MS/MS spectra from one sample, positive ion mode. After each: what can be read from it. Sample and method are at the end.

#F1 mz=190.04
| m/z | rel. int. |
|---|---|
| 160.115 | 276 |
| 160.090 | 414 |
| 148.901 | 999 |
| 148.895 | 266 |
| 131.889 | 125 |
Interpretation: Likely inorganic or metal-containing ion. A better scan would help confirm this. Confidence 0.78. RT 908 s.

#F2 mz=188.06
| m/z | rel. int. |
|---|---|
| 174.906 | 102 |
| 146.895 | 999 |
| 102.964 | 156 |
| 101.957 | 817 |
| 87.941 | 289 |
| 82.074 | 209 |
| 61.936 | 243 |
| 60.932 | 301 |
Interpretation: Likely inorganic or metal-containing ion. A better scan would help confirm this. Confidence 0.78. RT 903 s.

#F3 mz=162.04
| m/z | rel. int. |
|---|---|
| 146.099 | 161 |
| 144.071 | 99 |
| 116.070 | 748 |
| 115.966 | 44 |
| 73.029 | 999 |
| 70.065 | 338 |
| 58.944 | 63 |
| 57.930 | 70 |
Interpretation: Formula: undetermined. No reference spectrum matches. RT 898 s.

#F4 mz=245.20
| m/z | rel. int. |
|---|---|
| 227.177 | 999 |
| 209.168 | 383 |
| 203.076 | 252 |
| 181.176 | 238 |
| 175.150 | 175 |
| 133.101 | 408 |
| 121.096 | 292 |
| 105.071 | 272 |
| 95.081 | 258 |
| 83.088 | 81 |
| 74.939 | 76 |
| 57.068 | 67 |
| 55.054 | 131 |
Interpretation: Likely inorganic or metal-containing ion. A better scan would help confirm this. Confidence 0.78. RT 896 s.

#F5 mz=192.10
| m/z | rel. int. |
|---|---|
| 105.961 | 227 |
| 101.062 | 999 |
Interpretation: Likely inorganic or metal-containing ion. A better scan would help confirm this. Confidence 0.78. RT 904 s.

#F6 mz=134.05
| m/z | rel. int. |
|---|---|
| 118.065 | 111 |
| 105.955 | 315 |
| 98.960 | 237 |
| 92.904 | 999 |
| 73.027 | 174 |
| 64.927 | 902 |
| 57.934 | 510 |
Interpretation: Likely inorganic or metal-containing ion. Confidence 0.80. RT 889 s.

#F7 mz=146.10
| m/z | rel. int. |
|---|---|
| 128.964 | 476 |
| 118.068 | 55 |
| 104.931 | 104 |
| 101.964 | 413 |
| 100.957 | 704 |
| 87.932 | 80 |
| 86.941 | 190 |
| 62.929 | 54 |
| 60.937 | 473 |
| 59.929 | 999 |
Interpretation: Likely inorganic or metal-containing ion. Confidence 0.80. RT 906 s.

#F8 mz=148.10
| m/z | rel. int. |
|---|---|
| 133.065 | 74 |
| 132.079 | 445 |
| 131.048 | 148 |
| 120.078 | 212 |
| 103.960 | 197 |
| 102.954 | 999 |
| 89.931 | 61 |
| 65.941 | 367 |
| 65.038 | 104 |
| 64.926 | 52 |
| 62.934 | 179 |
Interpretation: Likely inorganic or metal-containing ion. A better scan would help confirm this. Confidence 0.78. RT 906 s.

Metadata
Source: Mus musculus
Mass spectrometer: ABI Sciex 5600 TripleTOF
Study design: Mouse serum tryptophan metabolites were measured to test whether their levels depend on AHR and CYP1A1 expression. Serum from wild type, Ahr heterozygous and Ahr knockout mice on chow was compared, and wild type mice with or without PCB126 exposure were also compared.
Genotype: wild type
Material: serum
Treatment: untreated control
Sample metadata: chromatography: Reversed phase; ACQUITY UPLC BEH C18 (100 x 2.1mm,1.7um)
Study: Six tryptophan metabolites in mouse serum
